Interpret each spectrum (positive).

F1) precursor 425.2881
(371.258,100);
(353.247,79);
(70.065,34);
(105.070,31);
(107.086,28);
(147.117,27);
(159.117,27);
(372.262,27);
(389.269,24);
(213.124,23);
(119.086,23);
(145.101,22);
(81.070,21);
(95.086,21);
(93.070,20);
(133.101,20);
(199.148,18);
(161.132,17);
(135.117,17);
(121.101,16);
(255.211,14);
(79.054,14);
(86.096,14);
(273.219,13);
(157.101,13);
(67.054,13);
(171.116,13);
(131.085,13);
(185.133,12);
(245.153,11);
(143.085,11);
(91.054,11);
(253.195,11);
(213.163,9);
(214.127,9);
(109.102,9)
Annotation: By mass alone: 161.132 C12H17+, 159.117 C12H15+, 157.101 C12H13+, 147.117 C11H15+, 145.101 C11H13+, 143.085 C11H11+, 135.117 C10H15+, 133.101 C10H13+, 131.085 C10H11+, 121.101 C9H13+, 119.086 C9H11+, 109.102 C8H13+, 107.086 C8H11+, 105.070 C8H9+, 95.086 C7H11+, 93.070 C7H9+, 91.054 C7H7+, 86.096 C5H12N+, 81.070 C6H9+, 79.054 C6H7+, 70.065 C4H8N+, 67.054 C5H7+. Commonly read as 70.065 (proline immonium), though other structures fit. Elutes at 5.6 min.

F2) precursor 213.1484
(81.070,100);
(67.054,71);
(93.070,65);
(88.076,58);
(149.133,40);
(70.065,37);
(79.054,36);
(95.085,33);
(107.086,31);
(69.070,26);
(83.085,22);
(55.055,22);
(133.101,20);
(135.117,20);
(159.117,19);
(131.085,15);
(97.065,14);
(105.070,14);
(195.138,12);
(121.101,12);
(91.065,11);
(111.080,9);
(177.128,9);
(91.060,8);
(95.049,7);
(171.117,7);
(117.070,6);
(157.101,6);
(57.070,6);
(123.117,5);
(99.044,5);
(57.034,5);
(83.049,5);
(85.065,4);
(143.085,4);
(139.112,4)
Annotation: Precursor loses H2O to 195.138, 3 H2O to 159.117, CH2O2 + H2O to 149.133. By mass alone: 149.133 C11H17+, 135.117 C10H15+, 121.101 C9H13+, 111.080 C7H11O+, 107.086 C8H11+, 97.065 C6H9O+, 95.085 C7H11+, 95.049 C6H7O+, 93.070 C7H9+, 83.085 C6H11+, 81.070 C6H9+, 79.054 C6H7+, 69.070 C5H9+, 67.054 C5H7+, 57.070 C4H9+, 55.055 C4H7+. Elutes at 5.6 min.

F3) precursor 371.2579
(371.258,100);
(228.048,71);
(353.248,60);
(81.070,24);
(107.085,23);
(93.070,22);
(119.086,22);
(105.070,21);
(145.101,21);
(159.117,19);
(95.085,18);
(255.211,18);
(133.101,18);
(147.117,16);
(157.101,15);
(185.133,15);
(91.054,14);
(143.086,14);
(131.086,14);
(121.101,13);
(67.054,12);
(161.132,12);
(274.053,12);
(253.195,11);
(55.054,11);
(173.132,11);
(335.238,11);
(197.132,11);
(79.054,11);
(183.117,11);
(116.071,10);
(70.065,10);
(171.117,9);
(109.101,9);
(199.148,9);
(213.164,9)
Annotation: Precursor loses H2O to 353.248, 2 H2O to 335.238. By mass alone: 173.132 C13H17+, 171.117 C13H15+, 161.132 C12H17+, 159.117 C12H15+, 157.101 C12H13+, 147.117 C11H15+, 145.101 C11H13+, 143.086 C11H11+, 133.101 C10H13+, 131.086 C10H11+, 121.101 C9H13+, 119.086 C9H11+, 116.071 C5H10NO2+, 109.101 C8H13+, 107.085 C8H11+, 105.070 C8H9+, 95.085 C7H11+, 93.070 C7H9+, 91.054 C7H7+, 81.070 C6H9+, 79.054 C6H7+, 70.065 C4H8N+, 67.054 C5H7+, 55.054 C4H7+. Commonly read as 91.054 (benzyl or tropylium), though other structures fit. Elutes at 5.6 min.

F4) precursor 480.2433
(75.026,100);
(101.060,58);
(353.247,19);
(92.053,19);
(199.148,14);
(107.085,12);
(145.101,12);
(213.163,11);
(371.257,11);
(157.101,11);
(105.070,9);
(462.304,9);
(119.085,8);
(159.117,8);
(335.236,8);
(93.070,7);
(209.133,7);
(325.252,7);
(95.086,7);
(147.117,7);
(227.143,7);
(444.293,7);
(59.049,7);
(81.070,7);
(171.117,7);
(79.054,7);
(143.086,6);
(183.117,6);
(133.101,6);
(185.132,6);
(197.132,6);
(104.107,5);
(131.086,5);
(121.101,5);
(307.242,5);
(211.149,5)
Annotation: Tentative composition C21H38NO11+. This ion alone may not settle the call. Elutes at 5.6 min.

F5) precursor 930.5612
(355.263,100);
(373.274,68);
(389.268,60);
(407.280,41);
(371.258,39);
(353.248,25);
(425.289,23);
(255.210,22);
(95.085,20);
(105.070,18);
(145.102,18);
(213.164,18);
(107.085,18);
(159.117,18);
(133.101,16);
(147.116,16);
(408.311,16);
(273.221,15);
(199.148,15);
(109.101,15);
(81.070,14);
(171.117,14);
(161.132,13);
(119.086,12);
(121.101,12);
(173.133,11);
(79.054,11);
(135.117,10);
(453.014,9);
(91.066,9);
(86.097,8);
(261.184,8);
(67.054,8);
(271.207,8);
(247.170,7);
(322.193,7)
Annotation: By mass alone: 173.133 C13H17+, 171.117 C13H15+, 161.132 C12H17+, 159.117 C12H15+, 135.117 C10H15+, 133.101 C10H13+, 121.101 C9H13+, 119.086 C9H11+, 109.101 C8H13+, 107.085 C8H11+, 105.070 C8H9+, 95.085 C7H11+, 86.097 C5H12N+, 81.070 C6H9+, 79.054 C6H7+, 67.054 C5H7+. Elutes at 5.6 min.

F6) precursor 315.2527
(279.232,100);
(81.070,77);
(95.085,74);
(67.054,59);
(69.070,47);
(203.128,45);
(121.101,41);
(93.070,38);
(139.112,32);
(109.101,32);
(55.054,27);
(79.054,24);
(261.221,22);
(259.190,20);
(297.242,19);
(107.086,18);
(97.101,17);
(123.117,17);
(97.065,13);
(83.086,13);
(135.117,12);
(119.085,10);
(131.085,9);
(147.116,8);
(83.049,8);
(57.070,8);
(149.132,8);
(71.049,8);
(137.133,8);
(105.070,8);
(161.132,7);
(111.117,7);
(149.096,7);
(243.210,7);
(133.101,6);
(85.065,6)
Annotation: Tentatively the lipid FA 18:1;O2 (C18H34O4, [M+H]+). (p = 0.55). Elutes at 5.4 min.
Peak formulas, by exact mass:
55.054 C4H7+
57.070 C4H9+
67.054 C5H7+
69.070 C5H9+
71.049 C4H7O+
79.054 C6H7+
81.070 C6H9+
83.049 C5H7O+
83.086 C6H11+
85.065 C5H9O+
93.070 C7H9+
95.085 C7H11+
97.065 C6H9O+
97.101 C7H13+
105.070 C8H9+
107.086 C8H11+
109.101 C8H13+
111.117 C8H15+
119.085 C9H11+
121.101 C9H13+
123.117 C9H15+
131.085 C10H11+
133.101 C10H13+
135.117 C10H15+
137.133 C10H17+
139.112 C9H15O+
147.116 C11H15+
149.096 C10H13O+
149.132 C11H17+
161.132 C12H17+
203.128 C10H19O4+
243.210 C18H27+ loss of H8O4
259.190 C14H27O4+ loss of C4H8
261.221 C18H29O+ loss of 3 H2O
279.232 C18H31O2+ loss of 2 H2O
297.242 C18H33O3+ loss of H2O

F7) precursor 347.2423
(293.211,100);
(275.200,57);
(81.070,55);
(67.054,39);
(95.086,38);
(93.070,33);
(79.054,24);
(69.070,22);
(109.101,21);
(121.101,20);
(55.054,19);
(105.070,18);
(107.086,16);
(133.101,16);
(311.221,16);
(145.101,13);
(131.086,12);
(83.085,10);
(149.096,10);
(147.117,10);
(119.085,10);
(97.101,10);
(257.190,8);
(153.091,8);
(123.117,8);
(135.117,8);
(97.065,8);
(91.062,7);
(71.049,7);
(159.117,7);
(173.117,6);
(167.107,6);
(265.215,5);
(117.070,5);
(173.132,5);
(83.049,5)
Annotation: Ion C18H35O6+, likely [M+H]+ of C18H34O6; structure open. Class: Fatty Acyls. (p = 0.98). Elutes at 5.3 min.
Possible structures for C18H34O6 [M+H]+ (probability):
Phloionic acid, O=C(O)CCCCCCCC(O)C(O)CCCCCCCC(=O)O 0.30
not listed 0.70
Peak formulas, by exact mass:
55.054 C4H7+
67.054 C5H7+
69.070 C5H9+
71.049 C4H7O+
79.054 C6H7+
81.070 C6H9+
83.049 C5H7O+
83.085 C6H11+
93.070 C7H9+
95.086 C7H11+
97.065 C6H9O+
97.101 C7H13+
105.070 C8H9+
107.086 C8H11+
109.101 C8H13+
117.070 C9H9+
119.085 C9H11+
121.101 C9H13+
123.117 C9H15+
131.086 C10H11+
133.101 C10H13+
135.117 C10H15+
145.101 C11H13+
147.117 C11H15+
149.096 C10H13O+
153.091 C9H13O2+
159.117 C12H15+
167.107 C10H15O2+
173.117 C9H17O3+
173.132 C13H17+
257.190 C18H25O+ loss of H10O5
265.215 C17H29O2+ loss of CH6O4
275.200 C18H27O2+ loss of H8O4
293.211 C18H29O3+ loss of 3 H2O
311.221 C18H31O4+ loss of 2 H2O

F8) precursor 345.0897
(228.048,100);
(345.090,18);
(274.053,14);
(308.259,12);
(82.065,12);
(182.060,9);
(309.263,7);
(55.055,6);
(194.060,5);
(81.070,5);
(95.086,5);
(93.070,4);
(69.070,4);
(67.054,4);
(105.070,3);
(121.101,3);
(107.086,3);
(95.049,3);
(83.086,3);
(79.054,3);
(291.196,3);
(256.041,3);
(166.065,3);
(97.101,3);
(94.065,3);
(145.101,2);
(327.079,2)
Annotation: Ion C17H17N2O4S+, likely [M+H]+ of C17H16N2O4S; structure open. (p = 0.80). Elutes at 5.4 min.
Peak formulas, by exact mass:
55.055 C4H7+
81.070 C6H9+
82.065 C5H8N+
93.070 C7H9+
95.086 C7H11+
182.060 C12H8NO+
194.060 C13H8NO+
228.048 C13H10NOS+
274.053 C14H12NO3S+ loss of C3H5NO
345.090 C17H17N2O4S+ (precursor)

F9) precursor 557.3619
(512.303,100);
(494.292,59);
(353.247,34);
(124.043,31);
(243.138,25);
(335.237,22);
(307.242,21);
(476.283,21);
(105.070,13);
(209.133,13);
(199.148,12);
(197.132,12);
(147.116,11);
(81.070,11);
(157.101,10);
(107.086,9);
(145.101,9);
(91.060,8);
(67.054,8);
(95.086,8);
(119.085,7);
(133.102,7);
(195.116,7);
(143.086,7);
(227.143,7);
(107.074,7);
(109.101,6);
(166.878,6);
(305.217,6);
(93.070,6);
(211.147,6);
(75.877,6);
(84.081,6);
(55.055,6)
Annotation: Tentative formulas, best first: C29H53N2O6S+ 0.41. Precursor loses C2H7N to 512.303. By mass alone: 157.101 C12H13+, 147.116 C11H15+, 145.101 C11H13+, 119.085 C9H11+, 109.101 C8H13+, 107.086 C8H11+, 105.070 C8H9+, 95.086 C7H11+, 93.070 C7H9+, 84.081 C5H10N+, 81.070 C6H9+, 67.054 C5H7+, 55.055 C4H7+. Elutes at 5.5 min.

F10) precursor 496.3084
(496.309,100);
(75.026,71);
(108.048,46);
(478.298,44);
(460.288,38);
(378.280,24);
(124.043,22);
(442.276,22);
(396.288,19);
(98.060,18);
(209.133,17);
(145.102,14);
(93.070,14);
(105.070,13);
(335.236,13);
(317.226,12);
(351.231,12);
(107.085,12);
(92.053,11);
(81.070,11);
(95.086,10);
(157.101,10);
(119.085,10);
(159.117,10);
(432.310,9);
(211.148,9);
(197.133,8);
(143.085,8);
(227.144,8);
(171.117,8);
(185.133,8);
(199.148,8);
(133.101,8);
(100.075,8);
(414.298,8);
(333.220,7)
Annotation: Tentative composition C27H46NO5S+. (p = 0.75). Elutes at 5.5 min.
Possible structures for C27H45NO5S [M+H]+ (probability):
CC(CCC(=O)NCCS(C)=O)C1CCC2C3C(=O)CC4CC(O)CCC4(C)C3CC(O)C12C 0.32
not listed 0.68
Peak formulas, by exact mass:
75.026 C3H7S+
81.070 C6H9+
92.053 C3H10NS+
93.070 C7H9+
95.086 C7H11+
98.060 C5H8NO+
100.075 C5H10NO+
105.070 C8H9+
107.085 C8H11+
108.048 C3H10NOS+
119.085 C9H11+
124.043 C3H10NO2S+
133.101 C10H13+
143.085 C11H11+
145.102 C11H13+
157.101 C12H13+
159.117 C12H15+
171.117 C13H15+
185.133 C14H17+
197.133 C15H17+
199.148 C15H19+
209.133 C16H17+
211.148 C16H19+
227.144 C16H19O+
317.226 C24H29+
333.220 C24H29O+
335.236 C24H31O+
351.231 C24H31O2+
396.288 C23H40O5+•
432.310 C26H42NO4+ loss of CH4OS
442.276 C24H42O5S+•
460.288 C27H42NO3S+ loss of 2 H2O
478.298 C27H44NO4S+ loss of H2O
496.309 C27H46NO5S+ (precursor)

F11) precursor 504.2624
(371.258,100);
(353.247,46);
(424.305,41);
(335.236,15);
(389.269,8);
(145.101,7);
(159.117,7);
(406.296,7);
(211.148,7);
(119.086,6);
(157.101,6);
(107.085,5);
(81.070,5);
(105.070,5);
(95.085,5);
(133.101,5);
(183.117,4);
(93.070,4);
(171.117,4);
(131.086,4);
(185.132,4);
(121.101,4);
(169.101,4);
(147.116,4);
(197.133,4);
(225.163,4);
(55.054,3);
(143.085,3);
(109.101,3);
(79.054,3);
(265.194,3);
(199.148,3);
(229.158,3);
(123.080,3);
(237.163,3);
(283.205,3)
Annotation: Composition C24H42NO8S+; not identified further. Elutes at 5.5 min.

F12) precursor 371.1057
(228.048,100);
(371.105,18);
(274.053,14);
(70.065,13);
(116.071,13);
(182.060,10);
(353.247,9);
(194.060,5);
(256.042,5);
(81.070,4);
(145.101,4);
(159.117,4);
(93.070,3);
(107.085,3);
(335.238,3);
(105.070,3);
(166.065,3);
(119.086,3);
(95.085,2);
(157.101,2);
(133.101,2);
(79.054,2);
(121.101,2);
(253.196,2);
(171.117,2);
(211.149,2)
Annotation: Tentative composition C19H19N2O4S+. Class: Carboxylic acids and derivatives. (p = 0.75). Elutes at 5.5 min.
Peak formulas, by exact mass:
70.065 C4H8N+
81.070 C6H9+
116.071 C5H10NO2+
182.060 C12H8NO+
194.060 C13H8NO+
228.048 C13H10NOS+
256.042 C14H10NO2S+
274.053 C14H12NO3S+ loss of C5H7NO
371.105 C19H19N2O4S+ (precursor)

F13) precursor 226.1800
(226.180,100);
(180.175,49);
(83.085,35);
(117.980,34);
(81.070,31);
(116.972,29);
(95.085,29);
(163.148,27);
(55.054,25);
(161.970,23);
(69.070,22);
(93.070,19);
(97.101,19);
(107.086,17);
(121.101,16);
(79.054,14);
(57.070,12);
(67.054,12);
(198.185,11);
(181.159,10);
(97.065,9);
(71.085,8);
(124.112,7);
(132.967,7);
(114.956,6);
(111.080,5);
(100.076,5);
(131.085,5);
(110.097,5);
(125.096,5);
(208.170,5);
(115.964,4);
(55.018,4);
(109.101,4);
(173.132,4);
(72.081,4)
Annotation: Tentative composition C13H24NO2+. (p = 0.81). Elutes at 5.4 min.
Possible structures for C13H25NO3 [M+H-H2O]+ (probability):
13-amino-13-oxotridecanoic acid, NC(=O)CCCCCCCCCCCC(=O)O (in silico) 0.11
not listed 0.89
Peak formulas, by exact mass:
55.018 C3H3O+
55.054 C4H7+
57.070 C4H9+
67.054 C5H7+
69.070 C5H9+
71.085 C5H11+
72.081 C4H10N+
79.054 C6H7+
81.070 C6H9+
83.085 C6H11+
93.070 C7H9+
95.085 C7H11+
97.065 C6H9O+
97.101 C7H13+
100.076 C5H10NO+
107.086 C8H11+
109.101 C8H13+
110.097 C7H12N+
111.080 C7H11O+
121.101 C9H13+
124.112 C8H14N+
125.096 C8H13O+
131.085 C10H11+ loss of C3H13NO2
163.148 C12H19+ loss of CH5NO2
173.132 C13H17+ loss of 2 H2O + NH3
180.175 C12H22N+ loss of CH2O2
181.159 C12H21O+ loss of CH3NO
198.185 C12H24NO+ loss of CO
208.170 C13H22NO+ loss of H2O
226.180 C13H24NO2+ (precursor)

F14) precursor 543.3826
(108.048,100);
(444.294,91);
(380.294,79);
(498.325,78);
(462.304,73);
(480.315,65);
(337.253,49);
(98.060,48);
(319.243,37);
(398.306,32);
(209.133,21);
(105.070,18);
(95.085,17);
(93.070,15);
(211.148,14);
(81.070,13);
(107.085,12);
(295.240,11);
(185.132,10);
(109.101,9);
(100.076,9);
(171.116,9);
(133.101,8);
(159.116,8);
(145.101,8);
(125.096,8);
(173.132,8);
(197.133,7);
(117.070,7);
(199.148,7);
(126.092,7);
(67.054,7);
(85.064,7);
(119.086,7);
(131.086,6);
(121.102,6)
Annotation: Ion C29H55N2O5S+, likely [M+NH4]+ of C29H51NO5S; structure open. (p = 0.70). Elutes at 5.5 min.
Peak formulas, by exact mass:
67.054 C5H7+
81.070 C6H9+
85.064 C5H9O+
93.070 C7H9+
95.085 C7H11+
98.060 C5H8NO+
100.076 C5H10NO+
105.070 C8H9+
107.085 C8H11+
108.048 C3H10NOS+
109.101 C8H13+
117.070 C9H9+
119.086 C9H11+
121.102 C9H13+
125.096 C8H13O+
126.092 C7H12NO+
131.086 C10H11+
133.101 C10H13+
145.101 C11H13+
159.116 C12H15+
173.132 C13H17+
185.132 C14H17+
197.133 C15H17+
199.148 C15H19+
209.133 C16H17+
211.148 C16H19+
337.253 C16H37N2O3S+
380.294 C26H38NO+
398.306 C26H40NO2+
444.294 C27H42NO2S+ loss of C2H13NO3
462.304 C27H44NO3S+ loss of C2H11NO2
480.315 C27H46NO4S+ loss of C2H9NO
498.325 C27H48NO5S+ loss of C2H7N

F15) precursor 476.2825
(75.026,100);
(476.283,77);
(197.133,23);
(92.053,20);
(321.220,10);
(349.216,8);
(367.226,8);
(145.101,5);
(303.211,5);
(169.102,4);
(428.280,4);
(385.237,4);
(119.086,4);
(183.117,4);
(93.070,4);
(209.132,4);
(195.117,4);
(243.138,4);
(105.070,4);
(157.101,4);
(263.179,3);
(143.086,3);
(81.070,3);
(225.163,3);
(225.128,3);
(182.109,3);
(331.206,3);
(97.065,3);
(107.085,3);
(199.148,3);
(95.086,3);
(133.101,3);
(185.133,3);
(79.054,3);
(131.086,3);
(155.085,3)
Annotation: Ion C27H42NO4S+, likely [M+H]+ of C27H41NO4S; structure open. Class: Steroids and steroid derivatives. (p = 0.89). Elutes at 5.6 min.
Possible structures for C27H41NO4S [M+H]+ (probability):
CSCCNC(=O)CCC(C)C1CCC2C3CC(=O)C4CC(=O)CCC4(C)C3CC(=O)C12C (in silico) 0.17
CSCCNC(=O)CCC(C)C1CCC2C3C(=O)CC4CC(=O)CCC4(C)C3CC(=O)C12C (in silico) 0.06
not listed 0.77
Peak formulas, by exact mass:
75.026 C3H7S+
92.053 C3H10NS+
93.070 C7H9+
119.086 C9H11+
145.101 C11H13+
169.102 C13H13+
183.117 C14H15+
197.133 C15H17+
321.220 C23H29O+
349.216 C24H29O2+
367.226 C24H31O3+
385.237 C24H33O4+ loss of C3H9NS
428.280 C26H38NO4+ loss of CH4S
476.283 C27H42NO4S+ (precursor)

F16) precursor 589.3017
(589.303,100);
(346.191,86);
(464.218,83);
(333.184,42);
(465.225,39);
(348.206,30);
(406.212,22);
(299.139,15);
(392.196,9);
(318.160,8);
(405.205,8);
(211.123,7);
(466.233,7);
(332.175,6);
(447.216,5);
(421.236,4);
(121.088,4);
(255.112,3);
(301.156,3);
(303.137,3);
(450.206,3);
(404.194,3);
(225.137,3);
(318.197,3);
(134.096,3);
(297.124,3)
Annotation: Ion C33H41N4O6+, likely [M+H]+ of C33H40N4O6; structure open. (p = 0.85). Elutes at 5.4 min.
Possible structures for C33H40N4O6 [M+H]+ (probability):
CC=C1C(=CC2=NC(=Cc3[nH]c(CC4NC(=O)C(CC)=C4C)c(C)c3CCC(=O)O)C(CCC(=O)O)=C2C)NC(=O)C1C (in silico) 0.10
not listed 0.90
Peak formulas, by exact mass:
211.123 C14H15N2+
299.139 C17H19N2O3+
318.160 C20H20N3O+
332.175 C21H22N3O+
333.184 C21H23N3O+•
346.191 C22H24N3O+
348.206 C22H26N3O+
392.196 C23H26N3O3+
405.205 C26H29O4+
406.212 C24H28N3O3+
447.216 C28H31O5+
464.218 C26H30N3O5+
465.225 C26H31N3O5+•
466.233 C26H32N3O5+
589.303 C33H41N4O6+ (precursor)

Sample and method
Organism: Mus musculus
MS platform: Q Exactive
Preparation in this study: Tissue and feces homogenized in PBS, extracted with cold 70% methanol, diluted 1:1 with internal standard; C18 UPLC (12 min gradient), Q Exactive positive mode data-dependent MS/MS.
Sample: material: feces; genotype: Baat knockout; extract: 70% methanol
Dataset: BAAT knockout mouse metabolome
